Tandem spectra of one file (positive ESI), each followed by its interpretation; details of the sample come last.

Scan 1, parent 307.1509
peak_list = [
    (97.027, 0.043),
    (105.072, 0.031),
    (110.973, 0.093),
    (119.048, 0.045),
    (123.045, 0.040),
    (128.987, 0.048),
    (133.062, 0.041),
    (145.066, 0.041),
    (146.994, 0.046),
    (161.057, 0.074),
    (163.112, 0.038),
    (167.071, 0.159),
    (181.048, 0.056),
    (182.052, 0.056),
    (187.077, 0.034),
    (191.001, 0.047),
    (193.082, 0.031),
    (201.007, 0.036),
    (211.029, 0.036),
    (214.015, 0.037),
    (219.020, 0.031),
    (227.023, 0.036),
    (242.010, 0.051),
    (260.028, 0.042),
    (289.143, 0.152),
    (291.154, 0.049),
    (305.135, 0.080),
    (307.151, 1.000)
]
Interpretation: Ion formula probably C15H24NaO5+. tR 246 s.

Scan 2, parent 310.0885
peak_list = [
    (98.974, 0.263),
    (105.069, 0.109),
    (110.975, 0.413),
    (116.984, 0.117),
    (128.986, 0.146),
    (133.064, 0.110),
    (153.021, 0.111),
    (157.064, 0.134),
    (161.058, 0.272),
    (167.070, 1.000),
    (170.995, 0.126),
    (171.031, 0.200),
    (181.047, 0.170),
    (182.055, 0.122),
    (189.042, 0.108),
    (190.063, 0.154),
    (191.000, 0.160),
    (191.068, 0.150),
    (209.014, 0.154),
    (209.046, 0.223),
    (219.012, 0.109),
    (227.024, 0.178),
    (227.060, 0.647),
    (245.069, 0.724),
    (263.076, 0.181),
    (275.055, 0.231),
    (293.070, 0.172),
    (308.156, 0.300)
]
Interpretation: Mass differences fit C5H7NO3 to 181.047. No formula scored well. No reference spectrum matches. tR 247 s.

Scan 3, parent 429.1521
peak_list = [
    (121.063, 0.022),
    (173.094, 0.023),
    (209.118, 0.024),
    (211.077, 0.023),
    (217.049, 0.054, "C12H9O4+"),
    (232.070, 1.000, "C11H13NaO4+•"),
    (233.073, 0.110),
    (234.089, 0.065),
    (245.081, 0.027),
    (247.095, 0.030),
    (250.080, 0.050),
    (262.113, 0.022),
    (309.169, 0.023),
    (426.218, 0.023),
    (427.230, 0.057),
    (427.261, 0.085),
    (429.152, 0.303, "C21H26NaO8+ precursor")
]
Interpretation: [M+Na]+ of C21H26O8; best candidate, uncertain: COc1cc(C(O)C(CO)Oc2c(OC)cc(C=CCO)cc2OC)ccc1O. (p = 0.57). tR 251 s.
Structure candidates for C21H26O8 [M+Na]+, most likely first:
0.57 COc1cc(C(O)C(CO)Oc2c(OC)cc(C=CCO)cc2OC)ccc1O
0.04 COc1ccc(C(O)C(CO)Oc2c(OC)cc(C=CCO)cc2OC)cc1O
0.39 none of these

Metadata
Source: Homo sapiens
Acquired on: maXis
Preparation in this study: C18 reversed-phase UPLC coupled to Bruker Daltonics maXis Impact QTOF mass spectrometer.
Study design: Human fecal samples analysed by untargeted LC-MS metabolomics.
Material: feces
Method: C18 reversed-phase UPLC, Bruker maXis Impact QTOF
Data set: ONR - Human- QTOF
MassIVE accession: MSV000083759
